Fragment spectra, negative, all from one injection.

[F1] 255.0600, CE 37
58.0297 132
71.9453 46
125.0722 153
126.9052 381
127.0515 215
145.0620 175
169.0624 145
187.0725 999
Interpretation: [M-H+HCOONa]- of C7H12N2O4, probably Aceglutamide, CC(=O)NC(CCC(N)=O)C(=O)O. Likely class: Carboxylic acids and derivatives. Another ion of the same compound would help confirm this. Eluted at 8.0 min.
Peaks: 187.0725 C7H11N2O4-; 169.0624 C7H9N2O3- from *C(=O)C(CCC(N)=O)NC(C)=O; 145.0620 C5H9N2O3- from *NC(CCC(N)=O)C(=O)O; 127.0515 C5H7N2O2-; 125.0722 C6H9N2O-; 58.0297 C2H4NO-

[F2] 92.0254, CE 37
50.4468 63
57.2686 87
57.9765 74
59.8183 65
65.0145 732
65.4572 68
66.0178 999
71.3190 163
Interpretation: Ion C4H2N3-, likely [M-H]- of C4H3N3; structure open. Some main peaks are unassigned, so the spectrum may be mixed. Eluted at 8.3 min.

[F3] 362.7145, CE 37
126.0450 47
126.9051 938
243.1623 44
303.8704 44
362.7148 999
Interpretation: Likely inorganic or metal-containing ion. Eluted at 7.9 min.

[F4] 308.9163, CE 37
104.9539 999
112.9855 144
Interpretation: Likely inorganic or metal-containing ion. Eluted at 7.9 min.

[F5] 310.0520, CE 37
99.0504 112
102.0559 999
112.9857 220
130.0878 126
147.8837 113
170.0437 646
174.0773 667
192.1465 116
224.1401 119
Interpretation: Candidate ion formulas, none certain: C8H12N3O10- (score 0.10, explains 62%). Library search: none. Eluted at 8.3 min.

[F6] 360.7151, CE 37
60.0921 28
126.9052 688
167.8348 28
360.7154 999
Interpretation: Likely inorganic or metal-containing ion. Eluted at 7.8 min.

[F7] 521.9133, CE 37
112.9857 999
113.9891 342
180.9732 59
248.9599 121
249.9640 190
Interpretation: Likely inorganic or metal-containing ion. Eluted at 7.7 min.

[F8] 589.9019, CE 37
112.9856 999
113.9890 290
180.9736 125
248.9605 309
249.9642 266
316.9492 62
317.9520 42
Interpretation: Likely inorganic or metal-containing ion. Eluted at 7.8 min.

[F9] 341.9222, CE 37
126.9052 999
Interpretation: Likely inorganic or metal-containing ion. Eluted at 8.1 min.

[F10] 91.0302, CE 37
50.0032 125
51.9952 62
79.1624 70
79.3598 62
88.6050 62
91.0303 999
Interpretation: Ion C5H3N2-, likely [M-H]- of C5H4N2; structure open. The spectrum may be mixed. Eluted at 8.3 min.

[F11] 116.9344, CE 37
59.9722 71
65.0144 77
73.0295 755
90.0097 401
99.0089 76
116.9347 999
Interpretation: Formula: undetermined. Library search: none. The spectrum may be mixed. Eluted at 7.9 min.

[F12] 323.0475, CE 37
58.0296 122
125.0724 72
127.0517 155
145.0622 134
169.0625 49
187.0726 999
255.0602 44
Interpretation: Candidate ion formulas, none certain: C8H11N4O10- (score 0.42, explains 87%). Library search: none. Eluted at 8.1 min.

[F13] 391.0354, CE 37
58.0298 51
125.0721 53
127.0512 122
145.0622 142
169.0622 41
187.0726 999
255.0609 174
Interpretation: Formula: undetermined. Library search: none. Eluted at 8.1 min.

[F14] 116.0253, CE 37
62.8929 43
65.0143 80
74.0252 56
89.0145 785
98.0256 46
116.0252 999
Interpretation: Mass differences fit HCN to 89.0145. Formula: undetermined. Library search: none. Eluted at 7.7 min.

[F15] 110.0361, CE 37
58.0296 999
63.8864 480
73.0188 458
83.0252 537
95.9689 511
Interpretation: Ion C4H4N3O-, likely [M-H]- of C4H5N3O; structure open. Eluted at 7.8 min.

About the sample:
Sample origin: Mus musculus
Acquired on: Thermo Q Exactive Plus Orbitrap
Genotype: GLS2 knockout
Material: primary hepatocytes
Time: 60 min after glutamine
Treatment: 5 mM glutamine resupply after glutamine-free medium
Sample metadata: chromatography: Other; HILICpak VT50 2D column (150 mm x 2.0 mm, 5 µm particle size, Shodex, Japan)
Project: GLS2KO vs WT mouse hepatocytes
Repository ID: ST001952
